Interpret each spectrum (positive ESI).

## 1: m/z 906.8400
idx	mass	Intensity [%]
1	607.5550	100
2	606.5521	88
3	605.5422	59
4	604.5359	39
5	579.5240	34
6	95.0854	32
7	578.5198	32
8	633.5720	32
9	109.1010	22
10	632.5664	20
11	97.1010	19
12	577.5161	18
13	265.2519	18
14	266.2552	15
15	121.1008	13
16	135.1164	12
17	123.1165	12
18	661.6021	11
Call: Tentative composition C57H112NO6+. Class: Glycerolipids. A better scan would help confirm this. Confidence 0.85. Eluted at 71.8 min.
Peak formulas, by exact mass: m/z 661.6021 C42H79NO4+• | m/z 633.5720 C40H75NO4+• | m/z 577.5161 C37H69O4+ | m/z 265.2519 C18H33O+ | m/z 135.1164 C10H15+ | m/z 123.1165 C9H15+ | m/z 121.1008 C9H13+ | m/z 109.1010 C8H13+ | m/z 97.1010 C7H13+ | m/z 95.0854 C7H11+

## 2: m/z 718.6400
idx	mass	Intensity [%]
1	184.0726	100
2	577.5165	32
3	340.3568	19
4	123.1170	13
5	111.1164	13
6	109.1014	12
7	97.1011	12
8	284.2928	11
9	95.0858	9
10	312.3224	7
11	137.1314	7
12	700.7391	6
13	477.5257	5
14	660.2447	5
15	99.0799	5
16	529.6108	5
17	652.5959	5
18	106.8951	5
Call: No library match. Formula: undetermined. Small ions: 123.1170 C9H15+, 111.1164 C8H15+, 109.1014 C8H13+, 97.1011 C7H13+, 95.0858 C7H11+. Eluted at 71.8 min.

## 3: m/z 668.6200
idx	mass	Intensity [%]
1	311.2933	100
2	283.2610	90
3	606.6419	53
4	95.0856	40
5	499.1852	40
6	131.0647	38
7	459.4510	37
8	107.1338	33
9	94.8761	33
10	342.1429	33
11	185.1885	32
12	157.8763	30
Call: Tentative composition C41H82NO5+. Eluted at 72.2 min.

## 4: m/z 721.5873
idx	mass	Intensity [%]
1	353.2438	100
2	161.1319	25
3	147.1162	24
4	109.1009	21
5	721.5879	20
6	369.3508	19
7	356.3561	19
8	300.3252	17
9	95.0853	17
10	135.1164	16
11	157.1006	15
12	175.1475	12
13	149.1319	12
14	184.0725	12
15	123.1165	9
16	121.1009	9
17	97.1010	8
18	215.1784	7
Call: C49H78NaO2+; most likely C49H78O2 as [M+Na]+. No structure assigned. A better scan would help confirm this. Confidence 0.74. Eluted at 71.9 min.
Peak formulas, by exact mass: m/z 721.5879 C49H78NaO2+ (precursor) | m/z 353.2438 C22H34NaO2+ | m/z 215.1784 C16H23+ | m/z 175.1475 C13H19+ | m/z 161.1319 C12H17+ | m/z 157.1006 C12H13+ | m/z 149.1319 C11H17+ | m/z 147.1162 C11H15+ | m/z 135.1164 C10H15+ | m/z 123.1165 C9H15+ | m/z 121.1009 C9H13+ | m/z 109.1009 C8H13+ | m/z 97.1010 C7H13+ | m/z 95.0853 C7H11+

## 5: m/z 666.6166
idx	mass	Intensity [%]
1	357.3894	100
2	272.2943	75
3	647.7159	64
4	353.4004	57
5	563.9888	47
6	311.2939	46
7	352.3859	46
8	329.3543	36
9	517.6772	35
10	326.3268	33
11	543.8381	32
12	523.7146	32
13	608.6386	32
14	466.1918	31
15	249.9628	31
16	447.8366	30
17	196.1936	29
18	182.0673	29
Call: Tentative composition C45H80NO2+. A better scan would help confirm this. Eluted at 72.1 min.

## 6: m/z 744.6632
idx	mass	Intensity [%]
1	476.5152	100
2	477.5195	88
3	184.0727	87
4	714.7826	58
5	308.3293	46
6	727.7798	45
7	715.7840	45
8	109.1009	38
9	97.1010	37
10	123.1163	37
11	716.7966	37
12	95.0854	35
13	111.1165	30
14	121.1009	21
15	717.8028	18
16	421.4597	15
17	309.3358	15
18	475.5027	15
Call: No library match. Formula: undetermined. Small ions: 123.1163 C9H15+, 121.1009 C9H13+, 111.1165 C8H15+, 109.1009 C8H13+, 97.1010 C7H13+, 95.0854 C7H11+. Eluted at 72.6 min.

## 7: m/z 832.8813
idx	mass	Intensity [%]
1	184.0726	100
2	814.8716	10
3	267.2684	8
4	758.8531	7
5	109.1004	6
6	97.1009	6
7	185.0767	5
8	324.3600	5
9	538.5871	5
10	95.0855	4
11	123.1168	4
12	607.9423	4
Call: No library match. Formula: undetermined. Small ions: 109.1004 C8H13+, 97.1009 C7H13+. Eluted at 72.3 min.

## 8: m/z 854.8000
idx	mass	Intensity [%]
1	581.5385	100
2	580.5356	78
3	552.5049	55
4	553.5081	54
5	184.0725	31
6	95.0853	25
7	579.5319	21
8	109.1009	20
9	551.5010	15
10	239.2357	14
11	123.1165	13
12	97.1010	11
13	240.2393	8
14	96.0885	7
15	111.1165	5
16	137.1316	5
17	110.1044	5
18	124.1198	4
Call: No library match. Formula: undetermined. Small ions: 137.1316 C10H17+, 123.1165 C9H15+, 111.1165 C8H15+, 109.1009 C8H13+, 97.1010 C7H13+, 95.0853 C7H11+. Eluted at 71.8 min.

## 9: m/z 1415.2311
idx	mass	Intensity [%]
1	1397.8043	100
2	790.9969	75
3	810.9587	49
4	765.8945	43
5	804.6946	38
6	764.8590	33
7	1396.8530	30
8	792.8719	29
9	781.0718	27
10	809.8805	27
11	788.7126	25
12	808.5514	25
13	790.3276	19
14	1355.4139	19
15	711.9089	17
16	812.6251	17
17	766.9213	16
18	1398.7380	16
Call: Tentative composition C98H160NO4+. This ion alone may not settle the call. Much of the strong signal is not assigned to this ion. Eluted at 71.9 min.

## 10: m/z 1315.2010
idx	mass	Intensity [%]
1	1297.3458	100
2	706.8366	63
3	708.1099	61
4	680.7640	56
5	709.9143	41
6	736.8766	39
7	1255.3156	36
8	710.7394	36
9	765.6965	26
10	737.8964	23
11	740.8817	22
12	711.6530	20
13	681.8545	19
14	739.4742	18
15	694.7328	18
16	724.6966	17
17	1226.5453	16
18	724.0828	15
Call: Tentative composition C90H156NO4+. This ion alone may not settle the call. Much of the strong signal is not assigned to this ion. Eluted at 72.3 min.

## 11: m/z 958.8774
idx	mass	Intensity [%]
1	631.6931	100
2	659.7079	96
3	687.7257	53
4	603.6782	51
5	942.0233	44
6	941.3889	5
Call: Tentative composition C61H116NO6+. A better scan would help confirm this. Confidence 0.82. Eluted at 72.4 min.
Peak formulas, by exact mass: m/z 659.7079 C46H91O+ | m/z 603.6782 C43H87+

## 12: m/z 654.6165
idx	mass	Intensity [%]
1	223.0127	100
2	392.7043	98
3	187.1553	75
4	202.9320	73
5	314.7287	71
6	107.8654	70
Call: Tentative composition C44H80NO2+. A better scan would help confirm this. Eluted at 72.6 min.

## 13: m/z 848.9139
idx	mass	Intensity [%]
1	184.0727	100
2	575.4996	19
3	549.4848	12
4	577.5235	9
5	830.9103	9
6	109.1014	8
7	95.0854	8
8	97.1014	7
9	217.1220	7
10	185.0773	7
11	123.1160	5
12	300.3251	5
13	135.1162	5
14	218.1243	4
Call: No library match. Formula: undetermined. Small ions: 123.1160 C9H15+, 109.1014 C8H13+, 97.1014 C7H13+, 95.0854 C7H11+. Eluted at 72.3 min.

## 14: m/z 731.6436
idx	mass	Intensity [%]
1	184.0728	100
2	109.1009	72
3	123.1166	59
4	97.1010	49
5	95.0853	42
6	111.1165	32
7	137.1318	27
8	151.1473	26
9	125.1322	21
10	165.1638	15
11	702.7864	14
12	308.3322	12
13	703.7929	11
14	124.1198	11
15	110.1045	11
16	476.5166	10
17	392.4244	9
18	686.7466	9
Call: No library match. Formula: undetermined. Small ions: 165.1638 C12H21+, 151.1473 C11H19+, 137.1318 C10H17+, 125.1322 C9H17+, 123.1166 C9H15+, 111.1165 C8H15+, 109.1009 C8H13+, 97.1010 C7H13+, 95.0853 C7H11+. Eluted at 71.9 min.

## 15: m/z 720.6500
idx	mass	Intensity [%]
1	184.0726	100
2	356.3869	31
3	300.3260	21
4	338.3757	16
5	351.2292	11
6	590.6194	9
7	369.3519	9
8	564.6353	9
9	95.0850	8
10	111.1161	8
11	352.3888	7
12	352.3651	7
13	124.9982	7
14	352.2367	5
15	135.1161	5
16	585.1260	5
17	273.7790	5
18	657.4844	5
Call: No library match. Formula: undetermined. Small ions: 135.1161 C10H15+, 111.1161 C8H15+, 95.0850 C7H11+. Eluted at 72.5 min.

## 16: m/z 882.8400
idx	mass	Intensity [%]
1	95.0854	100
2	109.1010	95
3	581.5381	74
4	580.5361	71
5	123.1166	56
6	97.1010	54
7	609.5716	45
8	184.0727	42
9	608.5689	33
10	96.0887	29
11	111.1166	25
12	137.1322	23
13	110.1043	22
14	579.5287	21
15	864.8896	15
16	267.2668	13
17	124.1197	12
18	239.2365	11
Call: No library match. Formula: undetermined. Small ions: 137.1322 C10H17+, 123.1166 C9H15+, 111.1166 C8H15+, 109.1010 C8H13+, 97.1010 C7H13+, 95.0854 C7H11+. Eluted at 72.5 min.

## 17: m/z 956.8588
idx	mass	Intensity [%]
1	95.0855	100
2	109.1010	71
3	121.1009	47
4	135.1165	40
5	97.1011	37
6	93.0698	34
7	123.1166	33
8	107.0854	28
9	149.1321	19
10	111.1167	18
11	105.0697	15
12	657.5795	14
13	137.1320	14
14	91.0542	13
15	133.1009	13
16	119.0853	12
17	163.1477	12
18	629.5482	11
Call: C61H114NO6+; most likely C61H110O6 as [M+NH4]+. No structure assigned. Class: Glycerolipids. Confidence 0.75. Eluted at 72.0 min.
Peak formulas, by exact mass: m/z 657.5795 C43H77O4+ | m/z 629.5482 C41H73O4+ | m/z 163.1477 C12H19+ | m/z 149.1321 C11H17+ | m/z 137.1320 C10H17+ | m/z 135.1165 C10H15+ | m/z 133.1009 C10H13+ | m/z 123.1166 C9H15+ | m/z 121.1009 C9H13+ | m/z 119.0853 C9H11+ | m/z 111.1167 C8H15+ | m/z 109.1010 C8H13+ | m/z 107.0854 C8H11+ | m/z 105.0697 C8H9+ | m/z 97.1011 C7H13+ | m/z 95.0855 C7H11+ | m/z 93.0698 C7H9+ | m/z 91.0542 C7H7+

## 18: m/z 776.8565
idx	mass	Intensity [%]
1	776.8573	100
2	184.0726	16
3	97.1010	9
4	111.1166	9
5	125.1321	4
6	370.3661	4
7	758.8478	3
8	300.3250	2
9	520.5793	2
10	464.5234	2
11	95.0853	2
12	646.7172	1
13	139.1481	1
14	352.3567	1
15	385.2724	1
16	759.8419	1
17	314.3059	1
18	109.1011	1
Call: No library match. Formula: undetermined. Precursor loses H2O to 758.8478. Small ions: 139.1481 C10H19+, 125.1321 C9H17+, 111.1166 C8H15+, 109.1011 C8H13+, 97.1010 C7H13+, 95.0853 C7H11+. Eluted at 72.5 min.

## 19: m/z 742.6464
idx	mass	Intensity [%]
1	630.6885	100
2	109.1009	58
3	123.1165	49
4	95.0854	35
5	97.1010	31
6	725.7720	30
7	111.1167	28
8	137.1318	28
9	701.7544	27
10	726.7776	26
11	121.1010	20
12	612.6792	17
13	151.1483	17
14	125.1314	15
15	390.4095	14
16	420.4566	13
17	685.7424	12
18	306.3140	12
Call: Tentative composition C51H84NO2+. A better scan would help confirm this. Confidence 0.81. Eluted at 72.0 min.
Peak formulas, by exact mass: m/z 420.4566 C29H58N+ | m/z 390.4095 C27H52N+ | m/z 306.3140 C21H40N+ | m/z 151.1483 C11H19+ | m/z 137.1318 C10H17+ | m/z 125.1314 C9H17+ | m/z 123.1165 C9H15+ | m/z 121.1010 C9H13+ | m/z 111.1167 C8H15+ | m/z 109.1009 C8H13+ | m/z 97.1010 C7H13+ | m/z 95.0854 C7H11+

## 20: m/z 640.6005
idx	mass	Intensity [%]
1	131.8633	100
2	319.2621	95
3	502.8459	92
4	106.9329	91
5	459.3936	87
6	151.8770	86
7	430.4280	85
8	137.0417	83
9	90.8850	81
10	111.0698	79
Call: Tentative composition C43H78NO2+. A better scan would help confirm this. Eluted at 72.1 min.

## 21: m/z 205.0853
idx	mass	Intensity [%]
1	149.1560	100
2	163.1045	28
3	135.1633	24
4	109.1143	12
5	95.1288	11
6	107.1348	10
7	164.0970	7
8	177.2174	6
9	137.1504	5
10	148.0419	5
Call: The ion is C12H13O3+. A better scan would help confirm this. Much of the strong signal is not assigned to this ion. Eluted at 72.6 min.

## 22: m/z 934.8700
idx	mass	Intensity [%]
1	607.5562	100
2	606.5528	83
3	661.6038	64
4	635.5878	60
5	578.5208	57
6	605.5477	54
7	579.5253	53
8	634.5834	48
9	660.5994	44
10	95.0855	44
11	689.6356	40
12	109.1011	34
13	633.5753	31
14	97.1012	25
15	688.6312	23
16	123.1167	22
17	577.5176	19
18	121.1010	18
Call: Tentative composition C59H114NO6+. What was isolated is the M+2 isotope of that ion. Confidence 0.75. Eluted at 72.4 min.

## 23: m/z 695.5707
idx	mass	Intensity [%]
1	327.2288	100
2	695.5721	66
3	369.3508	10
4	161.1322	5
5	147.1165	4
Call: Likely the lipid CE 20:4 (C47H76O2, [M+Na]+). Confidence 0.80. Eluted at 71.9 min.
Peak formulas, by exact mass: m/z 695.5721 C47H76NaO2+ (precursor) | m/z 161.1322 C12H17+ | m/z 147.1165 C11H15+

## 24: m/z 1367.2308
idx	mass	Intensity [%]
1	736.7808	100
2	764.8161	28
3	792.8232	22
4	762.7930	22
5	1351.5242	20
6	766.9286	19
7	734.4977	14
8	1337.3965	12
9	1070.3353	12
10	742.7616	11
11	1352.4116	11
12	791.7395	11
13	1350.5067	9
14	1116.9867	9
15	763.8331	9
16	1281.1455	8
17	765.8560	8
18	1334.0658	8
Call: Tentative composition C94H160NO4+. This ion alone may not settle the call. Much of the strong signal is not assigned to this ion. Eluted at 72.4 min.

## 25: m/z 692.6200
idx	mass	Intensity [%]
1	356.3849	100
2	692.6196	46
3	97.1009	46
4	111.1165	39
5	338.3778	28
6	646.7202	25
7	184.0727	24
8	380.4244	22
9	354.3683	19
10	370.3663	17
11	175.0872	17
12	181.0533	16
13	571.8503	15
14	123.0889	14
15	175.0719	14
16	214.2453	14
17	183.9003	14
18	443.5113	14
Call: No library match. Formula: undetermined. Small ions: 111.1165 C8H15+, 97.1009 C7H13+. Eluted at 72.0 min.

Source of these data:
Source: Homo sapiens
Mass spectrometer: LTQ Orbitrap Velos
Method: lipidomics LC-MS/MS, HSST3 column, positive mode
Material: primary lung fibroblasts
Time: 12 h
Treatment: icMERS-CoV infection
Study: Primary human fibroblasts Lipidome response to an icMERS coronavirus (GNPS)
